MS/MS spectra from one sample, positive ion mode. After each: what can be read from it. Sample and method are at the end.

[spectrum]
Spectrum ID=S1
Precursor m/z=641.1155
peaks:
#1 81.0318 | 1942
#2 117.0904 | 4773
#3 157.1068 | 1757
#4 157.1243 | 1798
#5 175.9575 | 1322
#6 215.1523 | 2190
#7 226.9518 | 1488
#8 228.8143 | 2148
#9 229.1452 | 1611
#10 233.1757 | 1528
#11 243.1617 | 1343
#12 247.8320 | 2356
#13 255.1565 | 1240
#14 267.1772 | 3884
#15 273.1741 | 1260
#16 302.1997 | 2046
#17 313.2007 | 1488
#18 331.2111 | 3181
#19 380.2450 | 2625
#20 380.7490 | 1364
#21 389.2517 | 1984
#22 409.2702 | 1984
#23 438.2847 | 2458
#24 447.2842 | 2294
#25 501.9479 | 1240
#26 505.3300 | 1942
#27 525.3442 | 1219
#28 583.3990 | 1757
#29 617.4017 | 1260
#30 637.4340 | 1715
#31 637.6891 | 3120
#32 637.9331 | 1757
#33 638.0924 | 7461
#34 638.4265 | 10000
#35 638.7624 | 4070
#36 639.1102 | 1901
Tentative composition C30H25O16+. This scan alone may not settle the call. Some main peaks are unassigned, so the spectrum may be mixed. Elutes at 584 s.

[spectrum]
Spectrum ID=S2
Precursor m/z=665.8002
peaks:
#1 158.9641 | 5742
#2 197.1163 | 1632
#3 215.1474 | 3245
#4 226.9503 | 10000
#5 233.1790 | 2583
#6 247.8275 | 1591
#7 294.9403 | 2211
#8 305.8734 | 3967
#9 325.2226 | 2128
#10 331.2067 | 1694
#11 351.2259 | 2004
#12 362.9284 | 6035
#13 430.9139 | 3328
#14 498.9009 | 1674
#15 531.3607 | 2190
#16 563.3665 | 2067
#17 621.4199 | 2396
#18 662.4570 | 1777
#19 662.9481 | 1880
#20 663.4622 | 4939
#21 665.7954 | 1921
Reads as inorganic or metal-containing ion. This scan alone may not settle the call. Confidence 0.78. Elutes at 597 s.

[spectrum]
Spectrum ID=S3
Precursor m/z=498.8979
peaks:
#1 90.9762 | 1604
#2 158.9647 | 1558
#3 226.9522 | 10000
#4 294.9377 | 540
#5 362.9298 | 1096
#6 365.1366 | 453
Reads as inorganic or metal-containing ion. Confidence 0.80. Elutes at 601 s.

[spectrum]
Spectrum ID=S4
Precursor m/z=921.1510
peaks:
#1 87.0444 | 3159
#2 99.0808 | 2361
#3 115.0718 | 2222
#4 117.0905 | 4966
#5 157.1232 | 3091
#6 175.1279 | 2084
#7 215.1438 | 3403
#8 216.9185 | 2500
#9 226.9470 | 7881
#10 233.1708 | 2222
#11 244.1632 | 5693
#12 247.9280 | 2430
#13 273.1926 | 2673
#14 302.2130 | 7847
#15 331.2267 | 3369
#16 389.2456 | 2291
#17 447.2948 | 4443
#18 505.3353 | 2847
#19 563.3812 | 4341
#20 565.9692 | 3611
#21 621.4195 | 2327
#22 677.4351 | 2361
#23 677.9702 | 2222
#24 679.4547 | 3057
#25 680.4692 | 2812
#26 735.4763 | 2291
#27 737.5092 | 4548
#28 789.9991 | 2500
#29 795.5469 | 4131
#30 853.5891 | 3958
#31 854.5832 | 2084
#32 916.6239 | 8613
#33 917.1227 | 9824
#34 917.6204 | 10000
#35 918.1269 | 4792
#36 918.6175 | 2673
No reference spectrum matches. No formula scored well. Low-mass fragments fit 99.0808 C6H11O+, 87.0444 C4H7O2+. Elutes at 575 s.

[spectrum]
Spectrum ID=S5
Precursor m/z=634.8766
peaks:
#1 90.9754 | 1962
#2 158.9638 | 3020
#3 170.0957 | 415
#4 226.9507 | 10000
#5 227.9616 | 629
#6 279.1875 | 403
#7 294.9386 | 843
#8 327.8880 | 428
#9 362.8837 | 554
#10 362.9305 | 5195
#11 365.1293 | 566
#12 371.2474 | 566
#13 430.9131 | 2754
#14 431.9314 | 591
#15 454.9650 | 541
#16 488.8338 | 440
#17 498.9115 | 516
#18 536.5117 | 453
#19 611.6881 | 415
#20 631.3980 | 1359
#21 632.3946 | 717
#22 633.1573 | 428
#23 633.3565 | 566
Reads as inorganic or metal-containing ion. Confidence 0.80. Elutes at 607 s.

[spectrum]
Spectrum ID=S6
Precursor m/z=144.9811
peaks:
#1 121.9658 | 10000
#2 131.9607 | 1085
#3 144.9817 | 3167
Reads as inorganic or metal-containing ion. Confidence 0.80. Elutes at 587 s.

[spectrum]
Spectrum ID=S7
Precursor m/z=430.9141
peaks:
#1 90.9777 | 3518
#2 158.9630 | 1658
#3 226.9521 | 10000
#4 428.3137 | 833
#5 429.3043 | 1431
Reads as inorganic or metal-containing ion. Confidence 0.80. Elutes at 568 s.

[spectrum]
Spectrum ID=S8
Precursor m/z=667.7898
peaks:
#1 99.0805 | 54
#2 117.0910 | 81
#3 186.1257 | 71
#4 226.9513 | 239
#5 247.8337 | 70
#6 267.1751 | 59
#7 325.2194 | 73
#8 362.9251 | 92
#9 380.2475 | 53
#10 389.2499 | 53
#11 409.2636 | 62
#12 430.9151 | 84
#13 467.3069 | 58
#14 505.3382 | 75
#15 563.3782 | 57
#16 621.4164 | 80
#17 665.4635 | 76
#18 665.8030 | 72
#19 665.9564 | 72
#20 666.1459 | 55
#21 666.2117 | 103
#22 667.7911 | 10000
Reads as inorganic or metal-containing ion. This scan alone may not settle the call. Confidence 0.78. Elutes at 599 s.

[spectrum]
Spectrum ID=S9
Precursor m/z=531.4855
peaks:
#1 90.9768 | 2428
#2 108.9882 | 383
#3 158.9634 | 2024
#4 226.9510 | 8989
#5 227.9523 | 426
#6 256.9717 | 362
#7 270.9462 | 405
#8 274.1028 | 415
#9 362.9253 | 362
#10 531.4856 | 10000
The ion is C32H64N2NaO2+. Another ion of the same compound would help confirm this. Some main peaks are unassigned, so the spectrum may be mixed. Elutes at 582 s.

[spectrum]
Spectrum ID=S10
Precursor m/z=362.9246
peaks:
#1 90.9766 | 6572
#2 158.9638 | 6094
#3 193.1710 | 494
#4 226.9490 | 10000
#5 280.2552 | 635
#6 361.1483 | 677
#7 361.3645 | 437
Reads as inorganic or metal-containing ion. Confidence 0.80. Elutes at 567 s.

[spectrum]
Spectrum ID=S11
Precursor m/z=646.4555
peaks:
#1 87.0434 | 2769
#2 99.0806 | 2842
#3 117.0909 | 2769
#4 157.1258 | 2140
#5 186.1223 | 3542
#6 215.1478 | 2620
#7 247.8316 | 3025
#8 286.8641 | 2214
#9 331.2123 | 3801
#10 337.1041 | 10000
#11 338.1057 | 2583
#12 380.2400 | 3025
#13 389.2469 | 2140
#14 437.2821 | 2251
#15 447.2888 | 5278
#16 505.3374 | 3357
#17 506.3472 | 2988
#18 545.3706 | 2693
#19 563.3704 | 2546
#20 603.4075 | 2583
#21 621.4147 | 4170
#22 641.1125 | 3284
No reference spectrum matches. No formula scored well. Low-mass fragments fit 99.0806 C6H11O+, 87.0434 C4H7O2+. Elutes at 582 s.

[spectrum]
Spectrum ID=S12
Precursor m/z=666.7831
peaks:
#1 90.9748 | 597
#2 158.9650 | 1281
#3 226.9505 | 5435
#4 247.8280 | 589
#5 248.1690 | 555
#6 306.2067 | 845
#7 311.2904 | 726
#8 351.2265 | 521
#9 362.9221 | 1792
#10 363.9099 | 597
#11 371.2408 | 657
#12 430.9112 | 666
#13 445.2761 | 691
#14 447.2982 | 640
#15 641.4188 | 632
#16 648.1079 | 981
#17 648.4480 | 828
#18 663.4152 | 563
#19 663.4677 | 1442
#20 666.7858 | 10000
Reads as inorganic or metal-containing ion. This scan alone may not settle the call. Confidence 0.78. Elutes at 595 s.

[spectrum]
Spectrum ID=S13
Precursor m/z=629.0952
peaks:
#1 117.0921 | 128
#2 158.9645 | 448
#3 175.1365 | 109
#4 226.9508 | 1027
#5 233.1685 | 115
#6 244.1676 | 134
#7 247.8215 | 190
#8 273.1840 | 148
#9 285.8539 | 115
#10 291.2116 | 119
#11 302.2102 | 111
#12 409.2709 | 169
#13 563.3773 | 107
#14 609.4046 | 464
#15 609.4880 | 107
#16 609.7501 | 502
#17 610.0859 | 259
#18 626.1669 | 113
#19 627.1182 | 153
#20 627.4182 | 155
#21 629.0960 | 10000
Reads as inorganic or metal-containing ion. This scan alone may not settle the call. Confidence 0.78. Elutes at 567 s.

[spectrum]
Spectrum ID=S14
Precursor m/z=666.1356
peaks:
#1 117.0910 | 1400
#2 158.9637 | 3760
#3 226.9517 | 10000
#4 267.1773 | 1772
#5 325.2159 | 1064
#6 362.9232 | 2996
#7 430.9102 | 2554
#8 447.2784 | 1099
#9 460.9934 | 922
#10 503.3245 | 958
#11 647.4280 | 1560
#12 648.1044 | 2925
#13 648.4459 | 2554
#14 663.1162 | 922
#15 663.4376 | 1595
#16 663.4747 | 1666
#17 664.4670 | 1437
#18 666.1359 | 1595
Tentative composition C21H30N7O14P2+. This scan alone may not settle the call. Confidence 0.73. Elutes at 594 s.
Peaks:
  666.1359 = C21H30N7O14P2+ precursor
  460.9934 = C18H11N2O9P2+
  267.1773 = C8H23N6O4+
  117.0910 = C6H13O2+

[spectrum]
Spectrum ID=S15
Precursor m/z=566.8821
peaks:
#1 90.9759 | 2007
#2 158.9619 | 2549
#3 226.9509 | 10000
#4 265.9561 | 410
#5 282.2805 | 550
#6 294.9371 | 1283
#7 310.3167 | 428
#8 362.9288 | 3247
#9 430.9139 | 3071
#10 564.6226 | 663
Reads as inorganic or metal-containing ion. Confidence 0.80. Elutes at 593 s.

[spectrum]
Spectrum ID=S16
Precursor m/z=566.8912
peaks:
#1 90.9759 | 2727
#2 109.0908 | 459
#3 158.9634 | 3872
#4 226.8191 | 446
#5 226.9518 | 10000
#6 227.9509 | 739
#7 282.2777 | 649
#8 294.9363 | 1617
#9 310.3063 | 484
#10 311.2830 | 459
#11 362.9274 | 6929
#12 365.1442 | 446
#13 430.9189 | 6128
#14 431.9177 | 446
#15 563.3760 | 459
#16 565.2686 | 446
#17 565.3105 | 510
Reads as inorganic or metal-containing ion. Confidence 0.80. Elutes at 606 s.

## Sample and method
Source: Homo sapiens
MS platform: maXis
Material: feces
Dataset: Danone fermentation study
Keywords: fecal, fermentation, fermented foods
MassIVE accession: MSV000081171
